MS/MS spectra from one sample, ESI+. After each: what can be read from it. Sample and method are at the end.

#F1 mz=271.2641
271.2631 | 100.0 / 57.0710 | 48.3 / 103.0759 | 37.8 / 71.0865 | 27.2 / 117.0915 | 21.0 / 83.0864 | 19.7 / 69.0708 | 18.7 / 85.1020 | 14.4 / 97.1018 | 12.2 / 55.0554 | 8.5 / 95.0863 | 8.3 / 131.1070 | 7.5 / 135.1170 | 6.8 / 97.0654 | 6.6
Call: By mass alone: 117.0915 C6H13O2+, 103.0759 C5H11O2+, 97.1018 C7H13+, 85.1020 C6H13+, 83.0864 C6H11+, 71.0865 C5H11+, 69.0708 C5H9+. Elutes at 17.6 min.

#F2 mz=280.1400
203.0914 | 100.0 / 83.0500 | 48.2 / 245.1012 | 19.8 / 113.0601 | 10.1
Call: By mass alone: 113.0601 C6H9O2+, 83.0500 C5H7O+. Elutes at 17.7 min.

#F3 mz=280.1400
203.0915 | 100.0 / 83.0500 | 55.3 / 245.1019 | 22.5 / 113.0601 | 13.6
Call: Tentative composition C11H22NO7+. This ion alone may not settle the call. Elutes at 17.8 min.

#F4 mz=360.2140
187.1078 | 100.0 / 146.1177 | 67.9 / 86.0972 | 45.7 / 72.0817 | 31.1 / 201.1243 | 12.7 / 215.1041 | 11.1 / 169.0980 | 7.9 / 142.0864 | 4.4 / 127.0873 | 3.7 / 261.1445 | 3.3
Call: Ion C16H30N3O6+, likely [M+H]+ of C16H29N3O6; structure open. Class: Polypeptides. Confidence 1.00. Elutes at 17.6 min.
Fragment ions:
  215.1041 C9H15N2O4+ (C7H15NO2 lost)
  201.1243 C9H17N2O3+ (C7H13NO3 lost)
  169.0980 C8H13N2O2+ (C8H17NO4 lost)
  146.1177 C7H16NO2+
  142.0864 C7H12NO2+
  86.0972 C5H12N+
  72.0817 C4H10N+

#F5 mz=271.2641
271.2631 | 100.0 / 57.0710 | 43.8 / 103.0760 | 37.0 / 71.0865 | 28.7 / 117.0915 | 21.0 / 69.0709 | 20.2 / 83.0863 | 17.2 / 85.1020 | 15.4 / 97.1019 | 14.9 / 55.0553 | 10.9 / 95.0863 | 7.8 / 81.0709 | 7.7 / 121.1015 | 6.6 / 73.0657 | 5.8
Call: By mass alone: 117.0915 C6H13O2+, 103.0760 C5H11O2+, 97.1019 C7H13+, 85.1020 C6H13+, 83.0863 C6H11+, 73.0657 C4H9O+, 71.0865 C5H11+, 69.0709 C5H9+. Elutes at 17.6 min.

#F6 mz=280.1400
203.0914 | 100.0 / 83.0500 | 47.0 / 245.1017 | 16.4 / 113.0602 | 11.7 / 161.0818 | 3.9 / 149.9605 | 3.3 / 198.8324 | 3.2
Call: By mass alone: 113.0602 C6H9O2+, 83.0500 C5H7O+. Elutes at 17.6 min.

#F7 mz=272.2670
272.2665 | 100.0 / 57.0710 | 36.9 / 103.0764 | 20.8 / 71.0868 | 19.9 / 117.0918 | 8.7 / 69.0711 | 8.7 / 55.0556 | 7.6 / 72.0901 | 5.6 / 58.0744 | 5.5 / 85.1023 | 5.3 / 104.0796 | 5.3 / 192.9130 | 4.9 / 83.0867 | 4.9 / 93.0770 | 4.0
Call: Tentative composition C17H35O2+. What was isolated is the M+1 isotope of that ion. Confidence 0.64. Elutes at 17.8 min.

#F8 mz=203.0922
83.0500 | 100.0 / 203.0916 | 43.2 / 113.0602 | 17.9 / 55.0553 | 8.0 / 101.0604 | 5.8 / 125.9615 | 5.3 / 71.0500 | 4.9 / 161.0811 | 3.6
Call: Ion C9H15O5+, likely [M+H]+ of C9H14O5; structure open. Confidence 0.74. Elutes at 17.6 min.
Ranked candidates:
  CC(=O)OCC12COC(C)(OC1)OC2 as [M+H]+ 14%
  [3-(acetyloxymethyl)oxetan-3-yl]methyl acetate, CC(=O)OCC1(COC(C)=O)COC1 as [M+H]+ 14%
  CC(=O)OCC(CO)(CO)COC(C)=O as [M+H-H2O]+ 10%
  other 62%
Fragment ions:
  203.0916 precursor
  113.0602 C6H9O2+ (C3H6O3 lost)
  101.0604 C5H9O2+ (C4H6O3 lost)
  83.0500 C5H7O+ (C4H8O4 lost)
  71.0500 C4H7O+ (C5H8O4 lost)
  55.0553 C4H7+ (C5H8O5 lost)

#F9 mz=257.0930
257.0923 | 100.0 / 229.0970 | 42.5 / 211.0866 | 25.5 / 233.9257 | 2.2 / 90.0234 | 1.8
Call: Ion formula C14H13N2O3+; adduct and structure open. A better scan would help confirm this. Elutes at 17.7 min.

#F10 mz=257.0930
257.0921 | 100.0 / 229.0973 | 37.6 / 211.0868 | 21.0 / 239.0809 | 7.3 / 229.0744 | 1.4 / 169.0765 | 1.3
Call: Tentative composition C14H13N2O3+. A better scan would help confirm this. Elutes at 17.6 min.

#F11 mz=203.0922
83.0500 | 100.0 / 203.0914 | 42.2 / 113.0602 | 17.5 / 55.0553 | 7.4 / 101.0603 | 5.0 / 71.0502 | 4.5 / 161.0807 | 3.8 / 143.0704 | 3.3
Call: Ion C9H15O5+, likely [M+H]+ of C9H14O5; structure open. Confidence 0.74. Elutes at 17.7 min.
Ranked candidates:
  CC(=O)OCC12COC(C)(OC1)OC2 as [M+H]+ 14%
  [3-(acetyloxymethyl)oxetan-3-yl]methyl acetate, CC(=O)OCC1(COC(C)=O)COC1 as [M+H]+ 14%
  CC(=O)OCC(CO)(CO)COC(C)=O as [M+H-H2O]+ 10%
  other 62%
Fragment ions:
  203.0914 precursor
  113.0602 C6H9O2+ (C3H6O3 lost)
  101.0603 C5H9O2+ (C4H6O3 lost)
  83.0500 C5H7O+ (C4H8O4 lost)
  71.0502 C4H7O+ (C5H8O4 lost)
  55.0553 C4H7+ (C5H8O5 lost)

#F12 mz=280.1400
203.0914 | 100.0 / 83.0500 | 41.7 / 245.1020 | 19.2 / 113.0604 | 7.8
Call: Ion formula C11H22NO7+; adduct and structure open. This ion alone may not settle the call. Elutes at 17.7 min.

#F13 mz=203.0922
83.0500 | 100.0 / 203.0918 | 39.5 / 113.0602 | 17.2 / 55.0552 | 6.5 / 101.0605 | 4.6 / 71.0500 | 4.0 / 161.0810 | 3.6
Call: Ion C9H15O5+, likely [M+H]+ of C9H14O5; structure open. Class: Carboxylic acids and derivatives. Confidence 0.74. Elutes at 17.6 min.
Ranked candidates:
  CC(=O)OCC12COC(C)(OC1)OC2 as [M+H]+ 14%
  [3-(acetyloxymethyl)oxetan-3-yl]methyl acetate, CC(=O)OCC1(COC(C)=O)COC1 as [M+H]+ 14%
  CC(=O)OCC(CO)(CO)COC(C)=O as [M+H-H2O]+ 10%
  other 62%
Fragment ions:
  203.0918 precursor
  113.0602 C6H9O2+ (C3H6O3 lost)
  101.0605 C5H9O2+ (C4H6O3 lost)
  83.0500 C5H7O+ (C4H8O4 lost)
  71.0500 C4H7O+ (C5H8O4 lost)
  55.0552 C4H7+ (C5H8O5 lost)

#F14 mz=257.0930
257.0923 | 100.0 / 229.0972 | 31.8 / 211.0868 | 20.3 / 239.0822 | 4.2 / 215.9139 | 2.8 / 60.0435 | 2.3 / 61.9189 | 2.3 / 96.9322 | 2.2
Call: Tentative composition C14H13N2O3+. A better scan would help confirm this. Elutes at 17.7 min.

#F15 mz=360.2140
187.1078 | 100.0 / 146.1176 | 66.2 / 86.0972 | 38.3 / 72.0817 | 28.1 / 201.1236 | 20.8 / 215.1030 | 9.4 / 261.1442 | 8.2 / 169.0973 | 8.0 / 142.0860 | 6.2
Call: Tentative composition C16H30N3O6+. This spectrum alone may not be enough to confirm it. Confidence 0.62. Elutes at 17.7 min.
Fragment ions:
  215.1030 C9H15N2O4+ (C7H15NO2 lost)
  201.1236 C9H17N2O3+ (C7H13NO3 lost)
  169.0973 C8H13N2O2+ (C8H17NO4 lost)
  146.1176 C7H16NO2+
  86.0972 C5H12N+
  72.0817 C4H10N+

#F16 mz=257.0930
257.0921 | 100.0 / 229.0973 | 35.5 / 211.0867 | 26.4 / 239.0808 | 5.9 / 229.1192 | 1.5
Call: Ion formula C14H13N2O3+; adduct and structure open. A better scan would help confirm this. Elutes at 17.6 min.

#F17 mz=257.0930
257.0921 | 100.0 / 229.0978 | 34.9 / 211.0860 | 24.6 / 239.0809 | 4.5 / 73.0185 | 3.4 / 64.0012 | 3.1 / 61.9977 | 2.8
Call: Ion C14H13N2O3+, likely [M+H]+ of C14H12N2O3; structure open. A better scan would help confirm this. Confidence 0.72. Elutes at 17.8 min.
Fragment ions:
  257.0921 precursor
  229.0978 C13H13N2O2+ (CO lost)

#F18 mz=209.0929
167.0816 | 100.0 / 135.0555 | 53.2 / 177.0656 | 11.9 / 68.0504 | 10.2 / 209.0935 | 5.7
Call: Ion C10H13N2O3+, likely [M+H]+ of C10H12N2O3; structure open. A better scan would help confirm this. Confidence 0.79. Elutes at 17.8 min.
Fragment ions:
  209.0935 precursor
  167.0816 C8H11N2O2+ (C2H2O lost)
  135.0555 C7H7N2O+ (C3H6O2 lost)
  68.0504 C4H6N+ (C6H7NO3 lost)

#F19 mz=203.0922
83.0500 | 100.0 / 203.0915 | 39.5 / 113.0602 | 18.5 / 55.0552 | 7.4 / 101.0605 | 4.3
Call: Ion C9H15O5+, likely [M+H]+ of C9H14O5; structure open. Class: Carboxylic acids and derivatives. Confidence 0.74. Elutes at 17.6 min.
Ranked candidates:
  CC(=O)OCC12COC(C)(OC1)OC2 as [M+H]+ 14%
  [3-(acetyloxymethyl)oxetan-3-yl]methyl acetate, CC(=O)OCC1(COC(C)=O)COC1 as [M+H]+ 14%
  CC(=O)OCC(CO)(CO)COC(C)=O as [M+H-H2O]+ 10%
  other 62%
Fragment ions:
  203.0915 precursor
  113.0602 C6H9O2+ (C3H6O3 lost)
  101.0605 C5H9O2+ (C4H6O3 lost)
  83.0500 C5H7O+ (C4H8O4 lost)
  55.0552 C4H7+ (C5H8O5 lost)

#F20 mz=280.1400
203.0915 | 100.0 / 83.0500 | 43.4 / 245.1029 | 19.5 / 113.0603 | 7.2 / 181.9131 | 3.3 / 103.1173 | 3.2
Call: Mass differences fit H2O + NH3 to 245.1029. By mass alone: 113.0603 C6H9O2+, 83.0500 C5H7O+. Elutes at 17.6 min.

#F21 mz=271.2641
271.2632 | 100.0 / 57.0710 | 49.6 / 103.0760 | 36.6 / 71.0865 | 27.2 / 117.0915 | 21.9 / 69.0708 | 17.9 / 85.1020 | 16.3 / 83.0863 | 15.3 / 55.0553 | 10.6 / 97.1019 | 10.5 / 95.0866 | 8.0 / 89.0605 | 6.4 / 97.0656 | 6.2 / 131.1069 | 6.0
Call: By mass alone: 117.0915 C6H13O2+, 103.0760 C5H11O2+, 97.1019 C7H13+, 89.0605 C4H9O2+, 85.1020 C6H13+, 83.0863 C6H11+, 71.0865 C5H11+, 69.0708 C5H9+. Elutes at 17.7 min.

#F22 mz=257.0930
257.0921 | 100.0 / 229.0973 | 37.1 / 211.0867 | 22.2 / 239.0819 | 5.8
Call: Tentative composition C14H13N2O3+. A better scan would help confirm this. Elutes at 17.6 min.

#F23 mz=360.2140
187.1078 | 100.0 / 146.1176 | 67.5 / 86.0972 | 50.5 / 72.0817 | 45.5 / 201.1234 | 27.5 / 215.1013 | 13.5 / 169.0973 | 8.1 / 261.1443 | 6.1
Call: Ion C16H30N3O6+, likely [M+H]+ of C16H29N3O6; structure open. Class: Polypeptides. Confidence 1.00. Elutes at 17.8 min.
Fragment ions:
  169.0973 C8H13N2O2+ (C8H17NO4 lost)
  146.1176 C7H16NO2+
  86.0972 C5H12N+
  72.0817 C4H10N+

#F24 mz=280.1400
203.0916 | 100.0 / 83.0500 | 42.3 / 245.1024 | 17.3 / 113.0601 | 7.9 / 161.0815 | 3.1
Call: Ion C11H22NO7+, likely [M+NH4]+ of C11H18O7; structure open. Elutes at 17.8 min.

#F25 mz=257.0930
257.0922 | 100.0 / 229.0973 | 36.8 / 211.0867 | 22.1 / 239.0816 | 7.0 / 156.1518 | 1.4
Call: Tentative composition C14H13N2O3+. A better scan would help confirm this. Elutes at 17.7 min.

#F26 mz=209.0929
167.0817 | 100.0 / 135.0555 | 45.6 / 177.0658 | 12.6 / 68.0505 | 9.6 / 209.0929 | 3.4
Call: Ion C10H13N2O3+, likely [M+H]+ of C10H12N2O3; structure open. A better scan would help confirm this. Confidence 0.79. Elutes at 17.6 min.
Fragment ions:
  209.0929 precursor
  167.0817 C8H11N2O2+ (C2H2O lost)
  135.0555 C7H7N2O+ (C3H6O2 lost)
  68.0505 C4H6N+ (C6H7NO3 lost)

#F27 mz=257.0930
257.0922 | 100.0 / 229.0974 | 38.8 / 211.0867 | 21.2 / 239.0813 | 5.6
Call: Tentative composition C14H13N2O3+. A better scan would help confirm this. Elutes at 17.7 min.

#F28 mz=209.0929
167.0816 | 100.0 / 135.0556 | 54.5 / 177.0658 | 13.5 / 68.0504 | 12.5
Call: Ion C10H13N2O3+, likely [M+H]+ of C10H12N2O3; structure open. A better scan would help confirm this. Confidence 0.79. Elutes at 17.6 min.
Fragment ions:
  167.0816 C8H11N2O2+ (C2H2O lost)
  135.0556 C7H7N2O+ (C3H6O2 lost)
  68.0504 C4H6N+ (C6H7NO3 lost)

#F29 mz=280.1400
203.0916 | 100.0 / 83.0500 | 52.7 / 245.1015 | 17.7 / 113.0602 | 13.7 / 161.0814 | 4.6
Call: By mass alone: 113.0602 C6H9O2+, 83.0500 C5H7O+. Elutes at 17.7 min.

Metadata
Source: Streptomyces coelicolor
Mass spectrometer: Diones UltiMate 3000
Preparation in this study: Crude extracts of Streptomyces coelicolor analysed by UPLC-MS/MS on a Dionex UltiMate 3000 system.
Dataset: Streptomyces data August 2019
Repository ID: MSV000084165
